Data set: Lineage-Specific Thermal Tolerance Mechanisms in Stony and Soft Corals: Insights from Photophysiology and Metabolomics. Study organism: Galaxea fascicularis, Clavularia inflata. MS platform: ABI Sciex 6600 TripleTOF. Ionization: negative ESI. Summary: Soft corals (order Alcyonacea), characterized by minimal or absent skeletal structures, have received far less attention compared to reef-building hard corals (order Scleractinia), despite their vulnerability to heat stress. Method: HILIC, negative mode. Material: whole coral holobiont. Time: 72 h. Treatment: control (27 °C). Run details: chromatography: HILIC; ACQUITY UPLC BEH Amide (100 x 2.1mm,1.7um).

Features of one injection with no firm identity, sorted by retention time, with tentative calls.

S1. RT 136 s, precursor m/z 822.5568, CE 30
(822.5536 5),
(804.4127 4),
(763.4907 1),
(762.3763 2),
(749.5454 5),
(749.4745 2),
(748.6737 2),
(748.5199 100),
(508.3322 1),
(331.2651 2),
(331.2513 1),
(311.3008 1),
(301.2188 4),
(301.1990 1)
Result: Tentative composition C46H81NO9P-. Another ion of the same compound would help confirm this. Much of the strong signal is not assigned to this ion.

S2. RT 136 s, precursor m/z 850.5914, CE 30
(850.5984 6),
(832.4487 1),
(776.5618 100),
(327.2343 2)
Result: Probably PC O-38:6, C46H82NO7P, as [M+CH3COO]-.

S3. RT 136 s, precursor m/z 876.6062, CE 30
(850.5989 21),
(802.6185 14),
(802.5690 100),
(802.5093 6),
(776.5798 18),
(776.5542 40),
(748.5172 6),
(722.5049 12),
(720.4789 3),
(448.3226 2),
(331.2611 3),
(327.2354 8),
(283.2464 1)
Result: Tentative composition C48H88NNaO9P-. Another ion of the same compound would help confirm this.

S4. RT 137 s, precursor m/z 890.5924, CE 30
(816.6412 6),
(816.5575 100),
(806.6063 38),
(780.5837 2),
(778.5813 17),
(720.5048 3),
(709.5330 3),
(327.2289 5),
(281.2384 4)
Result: Tentative composition C50H85NO10P-.
Fragment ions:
  327.2289 = C15H36O5P-
  806.6063 = C47H85NO7P- (C3O3 lost)

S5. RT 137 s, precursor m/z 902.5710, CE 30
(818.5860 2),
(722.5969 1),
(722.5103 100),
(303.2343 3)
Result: Tentative composition C47H85NO13P-. This scan alone may not settle the call.
Fragment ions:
  722.5103 = C41H73NO7P-

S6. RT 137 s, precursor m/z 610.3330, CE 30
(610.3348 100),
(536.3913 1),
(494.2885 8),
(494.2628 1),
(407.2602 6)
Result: Tentative composition C28H53NO11P-.

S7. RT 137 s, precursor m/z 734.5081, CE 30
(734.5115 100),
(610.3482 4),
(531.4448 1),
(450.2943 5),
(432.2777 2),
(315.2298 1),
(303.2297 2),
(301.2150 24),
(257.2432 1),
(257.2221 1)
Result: Tentative composition C42H73NO7P-.
Fragment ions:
  301.2150 = C20H29O2-
  734.5115 = C42H73NO7P- (precursor)

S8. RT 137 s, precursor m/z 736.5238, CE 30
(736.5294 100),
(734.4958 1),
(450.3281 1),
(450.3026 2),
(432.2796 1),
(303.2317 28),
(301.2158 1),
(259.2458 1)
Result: Tentative composition C42H75NO7P-.
Fragment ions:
  301.2158 = C20H29O2-
  303.2317 = C20H31O2-
  736.5294 = C42H75NO7P- (precursor)
